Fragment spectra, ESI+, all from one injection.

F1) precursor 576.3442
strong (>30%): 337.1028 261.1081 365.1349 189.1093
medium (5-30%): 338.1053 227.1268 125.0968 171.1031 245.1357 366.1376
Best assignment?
Tentative composition C29H51O11+. The selected precursor is its M+1 isotope peak. Eluted at 6.0 min.

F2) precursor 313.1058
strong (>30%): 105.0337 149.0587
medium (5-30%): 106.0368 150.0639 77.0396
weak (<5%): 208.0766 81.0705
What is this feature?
Formula candidates: C10H21N2O7S+ (77% of fragment height). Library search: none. Eluted at 6.1 min.

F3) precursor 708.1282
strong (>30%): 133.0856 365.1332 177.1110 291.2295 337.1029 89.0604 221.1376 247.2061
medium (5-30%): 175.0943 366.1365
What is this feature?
Fragments with one fitting formula: 133.0856 C6H13O3+. Formula: undetermined. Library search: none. Eluted at 6.8 min.

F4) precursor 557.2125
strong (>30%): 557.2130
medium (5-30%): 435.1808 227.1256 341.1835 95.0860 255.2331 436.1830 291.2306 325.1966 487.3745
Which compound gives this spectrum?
Tentative composition C31H34NaO8+. This scan alone may not settle the call. Eluted at 8.0 min.

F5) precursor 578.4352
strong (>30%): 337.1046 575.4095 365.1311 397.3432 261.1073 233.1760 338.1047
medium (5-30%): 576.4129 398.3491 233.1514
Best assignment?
Formula: undetermined. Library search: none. Eluted at 8.1 min.

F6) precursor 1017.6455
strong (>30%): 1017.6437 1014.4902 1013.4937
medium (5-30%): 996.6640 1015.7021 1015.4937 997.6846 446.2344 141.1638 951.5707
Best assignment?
Fragments with one fitting formula: 141.1638 C10H21+. Formula: undetermined. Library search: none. Eluted at 8.4 min.

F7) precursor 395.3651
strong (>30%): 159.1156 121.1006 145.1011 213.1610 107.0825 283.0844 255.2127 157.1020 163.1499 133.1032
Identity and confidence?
Fragments with one fitting formula: 159.1156 C12H15+, 145.1011 C11H13+, 121.1006 C9H13+. Formula candidates: C29H47+ (29% of fragment height). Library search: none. Eluted at 8.8 min.

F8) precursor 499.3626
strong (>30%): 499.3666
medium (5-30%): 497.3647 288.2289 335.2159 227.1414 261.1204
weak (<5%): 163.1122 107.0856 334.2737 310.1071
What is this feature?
Fragments with one fitting formula: 107.0856 C8H11+. Formula: undetermined. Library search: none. Eluted at 8.8 min.

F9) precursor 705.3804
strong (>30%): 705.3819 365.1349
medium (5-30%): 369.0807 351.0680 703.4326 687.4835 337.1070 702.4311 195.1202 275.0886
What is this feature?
Tentative composition C36H58NaO12+. Estimated probability 0.63. Eluted at 9.0 min.
Peak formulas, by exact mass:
- 705.3819: C36H58NaO12+ precursor
- 369.0807: C16H17O10+
- 351.0680: C14H16NaO9+
- 337.1070: C20H17O5+
- 275.0886: C13H16NaO5+

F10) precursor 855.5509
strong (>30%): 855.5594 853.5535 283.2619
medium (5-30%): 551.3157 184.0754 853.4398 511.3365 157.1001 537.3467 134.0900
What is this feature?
Fragments with one fitting formula: 157.1001 C12H13+. Formula: undetermined. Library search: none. Eluted at 9.1 min.

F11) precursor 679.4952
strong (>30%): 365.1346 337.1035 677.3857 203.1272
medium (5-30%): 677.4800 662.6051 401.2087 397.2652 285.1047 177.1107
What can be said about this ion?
Formula: undetermined. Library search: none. Eluted at 9.3 min.

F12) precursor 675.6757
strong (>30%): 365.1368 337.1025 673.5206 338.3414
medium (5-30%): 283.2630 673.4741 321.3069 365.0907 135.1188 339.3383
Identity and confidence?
The ion is C44H87N2O2+. This scan alone may not settle the call. Eluted at 9.9 min.

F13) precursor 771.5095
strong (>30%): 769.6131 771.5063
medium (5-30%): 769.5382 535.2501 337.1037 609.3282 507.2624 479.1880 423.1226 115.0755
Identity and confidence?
Fragments with one fitting formula: 115.0755 C6H11O2+. Formula: undetermined. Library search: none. Eluted at 9.9 min.

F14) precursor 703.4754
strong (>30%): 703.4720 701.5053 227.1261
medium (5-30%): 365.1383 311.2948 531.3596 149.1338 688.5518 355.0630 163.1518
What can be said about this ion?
Formula: undetermined. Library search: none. Eluted at 10.1 min.

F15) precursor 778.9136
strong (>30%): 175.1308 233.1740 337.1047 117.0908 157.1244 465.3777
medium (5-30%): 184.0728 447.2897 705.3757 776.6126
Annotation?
Fragments with one fitting formula: 117.0908 C6H13O2+. Formula: undetermined. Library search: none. Eluted at 10.2 min.

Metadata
Sample origin: Homo sapiens
MS platform: maXis
Study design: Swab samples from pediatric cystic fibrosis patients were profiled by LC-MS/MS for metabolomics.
Method: maXis LC-MS/MS
Clinical group: pediatric cystic fibrosis
Title: Pediatric CF samples
